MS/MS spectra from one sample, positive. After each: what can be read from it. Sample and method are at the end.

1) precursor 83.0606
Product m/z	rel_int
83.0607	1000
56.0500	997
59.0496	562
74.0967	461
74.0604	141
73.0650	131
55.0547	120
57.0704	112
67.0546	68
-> [M+H]+ of C4H6N2; best candidate, uncertain: Fomepizole, Cc1cn[nH]c1. Retention time: 2.9 min.

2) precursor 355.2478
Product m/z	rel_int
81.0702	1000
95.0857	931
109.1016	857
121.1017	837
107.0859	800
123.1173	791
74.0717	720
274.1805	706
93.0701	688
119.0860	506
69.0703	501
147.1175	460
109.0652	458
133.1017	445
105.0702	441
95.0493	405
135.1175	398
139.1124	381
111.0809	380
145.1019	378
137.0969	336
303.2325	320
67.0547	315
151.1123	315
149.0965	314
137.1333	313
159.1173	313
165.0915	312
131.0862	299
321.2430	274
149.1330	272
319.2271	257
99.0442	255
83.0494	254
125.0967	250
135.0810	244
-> Neutral losses: 2 H2O to 319.2271. By mass alone: 123.1173 C9H15+, 121.1017 C9H13+, 109.1016 C8H13+, 107.0859 C8H11+, 95.0857 C7H11+, 93.0701 C7H9+, 81.0702 C6H9+, 74.0717 C2H8N3+. Retention time: 3.2 min.

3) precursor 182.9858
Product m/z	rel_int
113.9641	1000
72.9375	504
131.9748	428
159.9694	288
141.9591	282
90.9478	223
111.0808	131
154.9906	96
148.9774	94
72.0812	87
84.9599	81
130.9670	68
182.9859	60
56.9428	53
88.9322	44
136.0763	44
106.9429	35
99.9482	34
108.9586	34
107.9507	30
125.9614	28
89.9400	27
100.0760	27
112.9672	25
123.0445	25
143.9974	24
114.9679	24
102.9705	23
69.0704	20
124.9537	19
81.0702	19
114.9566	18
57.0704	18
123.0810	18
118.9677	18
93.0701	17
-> Likely inorganic or metal-containing ion. Retention time: 3.0 min.

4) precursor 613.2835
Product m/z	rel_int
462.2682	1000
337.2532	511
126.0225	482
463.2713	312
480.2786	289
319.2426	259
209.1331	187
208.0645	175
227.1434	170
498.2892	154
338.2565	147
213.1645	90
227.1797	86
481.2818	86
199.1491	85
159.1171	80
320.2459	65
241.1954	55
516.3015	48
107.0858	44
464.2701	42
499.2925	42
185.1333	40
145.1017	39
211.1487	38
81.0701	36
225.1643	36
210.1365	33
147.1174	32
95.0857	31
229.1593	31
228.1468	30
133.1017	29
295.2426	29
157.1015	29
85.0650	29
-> Ion formula C26H49N2O10S2+; adduct and structure open. Class: Steroids and steroid derivatives. Retention time: 3.1 min.

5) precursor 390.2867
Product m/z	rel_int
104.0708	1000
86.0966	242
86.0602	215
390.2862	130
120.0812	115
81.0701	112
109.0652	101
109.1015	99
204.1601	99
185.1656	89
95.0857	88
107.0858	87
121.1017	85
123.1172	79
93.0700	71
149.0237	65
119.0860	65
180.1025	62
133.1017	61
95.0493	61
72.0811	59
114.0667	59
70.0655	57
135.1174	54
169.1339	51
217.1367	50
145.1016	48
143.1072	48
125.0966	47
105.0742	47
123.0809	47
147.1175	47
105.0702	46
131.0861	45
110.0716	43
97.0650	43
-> Tentative formulas, best first: C20H40NO6+ (score 0.49, explains 96%). By mass alone: 120.0812 C8H10N+, 109.1015 C8H13+, 109.0652 C7H9O+, 104.0708 C4H10NO2+, 95.0857 C7H11+, 86.0966 C5H12N+, 86.0602 C4H8NO+, 81.0701 C6H9+. Possible markers: 86.0966 (leucine or isoleucine immonium). Retention time: 3.1 min.

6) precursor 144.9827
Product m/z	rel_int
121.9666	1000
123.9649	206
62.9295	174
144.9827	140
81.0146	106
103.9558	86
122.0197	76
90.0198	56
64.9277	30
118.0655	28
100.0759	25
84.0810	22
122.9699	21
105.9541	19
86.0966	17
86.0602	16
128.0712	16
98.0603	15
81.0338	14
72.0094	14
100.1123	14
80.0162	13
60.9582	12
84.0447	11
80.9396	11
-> Likely inorganic or metal-containing ion. Retention time: 3.3 min.

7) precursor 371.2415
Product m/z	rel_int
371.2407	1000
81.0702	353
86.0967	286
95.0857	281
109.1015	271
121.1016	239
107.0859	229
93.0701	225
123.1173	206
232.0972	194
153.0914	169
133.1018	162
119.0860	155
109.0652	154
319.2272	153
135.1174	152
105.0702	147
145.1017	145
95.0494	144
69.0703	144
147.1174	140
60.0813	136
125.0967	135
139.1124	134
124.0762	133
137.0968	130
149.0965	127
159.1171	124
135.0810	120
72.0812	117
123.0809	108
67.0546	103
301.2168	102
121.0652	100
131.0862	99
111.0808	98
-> By mass alone: 123.1173 C9H15+, 121.1016 C9H13+, 109.1015 C8H13+, 107.0859 C8H11+, 95.0857 C7H11+, 93.0701 C7H9+, 86.0967 C5H12N+, 81.0702 C6H9+. Possible markers: 86.0967 (leucine or isoleucine immonium). Retention time: 3.1 min.

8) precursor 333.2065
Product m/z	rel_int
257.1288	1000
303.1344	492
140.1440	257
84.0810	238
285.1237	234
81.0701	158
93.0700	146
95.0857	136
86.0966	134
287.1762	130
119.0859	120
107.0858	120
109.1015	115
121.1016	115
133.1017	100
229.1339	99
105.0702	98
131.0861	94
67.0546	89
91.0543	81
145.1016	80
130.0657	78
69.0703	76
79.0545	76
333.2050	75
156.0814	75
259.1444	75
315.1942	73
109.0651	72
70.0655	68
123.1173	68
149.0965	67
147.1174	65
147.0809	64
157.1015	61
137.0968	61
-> By mass alone: 140.1440 C9H18N+, 119.0859 C9H11+, 107.0858 C8H11+, 95.0857 C7H11+, 93.0700 C7H9+, 86.0966 C5H12N+, 84.0810 C5H10N+, 81.0701 C6H9+. Possible markers: 84.0810 (lysine or pipecolate immonium). Retention time: 3.0 min.

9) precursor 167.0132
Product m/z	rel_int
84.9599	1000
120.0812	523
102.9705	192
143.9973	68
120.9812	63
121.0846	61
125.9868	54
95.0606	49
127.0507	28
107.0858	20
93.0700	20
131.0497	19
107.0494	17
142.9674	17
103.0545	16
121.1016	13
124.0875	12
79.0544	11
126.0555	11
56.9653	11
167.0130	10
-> Likely calcium adduct ion: CaC5H7N2O2+. A better scan would help confirm this. Retention time: 3.0 min.

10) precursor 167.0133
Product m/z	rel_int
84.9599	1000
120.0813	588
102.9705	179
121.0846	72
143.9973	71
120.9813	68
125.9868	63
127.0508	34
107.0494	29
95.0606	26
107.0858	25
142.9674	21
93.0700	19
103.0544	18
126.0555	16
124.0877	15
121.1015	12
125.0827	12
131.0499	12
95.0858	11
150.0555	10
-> Likely calcium adduct ion: CaC5H7N2O2+. A better scan would help confirm this. Retention time: 3.2 min.

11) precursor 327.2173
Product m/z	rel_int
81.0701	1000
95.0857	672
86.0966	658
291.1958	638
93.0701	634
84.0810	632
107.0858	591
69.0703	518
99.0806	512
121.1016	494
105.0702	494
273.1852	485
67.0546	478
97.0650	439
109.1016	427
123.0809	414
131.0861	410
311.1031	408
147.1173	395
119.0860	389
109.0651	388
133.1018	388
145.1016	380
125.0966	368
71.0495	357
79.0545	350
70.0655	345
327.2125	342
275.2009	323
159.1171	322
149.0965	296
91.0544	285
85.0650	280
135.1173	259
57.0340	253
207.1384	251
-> Neutral losses: 2 H2O to 291.1958, 3 H2O to 273.1852. By mass alone: 107.0858 C8H11+, 99.0806 C6H11O+, 95.0857 C7H11+, 93.0701 C7H9+, 86.0966 C5H12N+, 84.0810 C5H10N+, 81.0701 C6H9+, 69.0703 C5H9+. Possible markers: 86.0966 (leucine or isoleucine immonium), 84.0810 (lysine or pipecolate immonium). Retention time: 2.9 min.

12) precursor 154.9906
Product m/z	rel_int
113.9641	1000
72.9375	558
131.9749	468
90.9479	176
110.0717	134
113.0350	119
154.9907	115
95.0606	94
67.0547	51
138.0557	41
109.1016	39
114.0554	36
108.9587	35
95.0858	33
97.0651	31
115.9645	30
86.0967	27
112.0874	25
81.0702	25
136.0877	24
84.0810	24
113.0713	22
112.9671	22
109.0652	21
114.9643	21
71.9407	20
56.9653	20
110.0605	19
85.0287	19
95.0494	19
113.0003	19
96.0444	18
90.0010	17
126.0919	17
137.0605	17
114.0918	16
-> Likely iron adduct ion: FeC4H7N2O+. Retention time: 3.2 min.

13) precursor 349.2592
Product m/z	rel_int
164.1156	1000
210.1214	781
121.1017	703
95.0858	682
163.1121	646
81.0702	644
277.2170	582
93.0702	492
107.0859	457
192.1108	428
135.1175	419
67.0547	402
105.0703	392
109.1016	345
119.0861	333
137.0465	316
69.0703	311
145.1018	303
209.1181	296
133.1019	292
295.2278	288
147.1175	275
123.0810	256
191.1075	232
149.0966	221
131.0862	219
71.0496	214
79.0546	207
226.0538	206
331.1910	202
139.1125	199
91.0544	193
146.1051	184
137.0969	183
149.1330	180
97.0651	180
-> Ion formula probably C18H37O6+. Retention time: 3.1 min.

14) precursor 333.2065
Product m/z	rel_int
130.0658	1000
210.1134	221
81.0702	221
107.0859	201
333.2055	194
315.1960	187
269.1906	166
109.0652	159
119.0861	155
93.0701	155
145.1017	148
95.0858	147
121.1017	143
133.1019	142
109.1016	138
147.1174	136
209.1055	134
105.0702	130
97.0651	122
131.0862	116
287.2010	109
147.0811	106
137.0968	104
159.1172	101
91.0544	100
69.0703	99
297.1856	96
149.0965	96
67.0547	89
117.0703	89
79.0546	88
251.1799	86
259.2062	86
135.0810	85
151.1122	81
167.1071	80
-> Ion formula C20H29O4+; adduct and structure open. Retention time: 3.2 min.

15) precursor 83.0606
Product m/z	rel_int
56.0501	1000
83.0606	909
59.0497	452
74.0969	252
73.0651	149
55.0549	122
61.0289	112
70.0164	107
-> [M+H]+ of C4H6N2; best candidate, uncertain: Fomepizole, Cc1cn[nH]c1. Retention time: 3.1 min.

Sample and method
Organism: Mus musculus
MS platform: Q Exactive
Sample metadata: material: feces
Dataset: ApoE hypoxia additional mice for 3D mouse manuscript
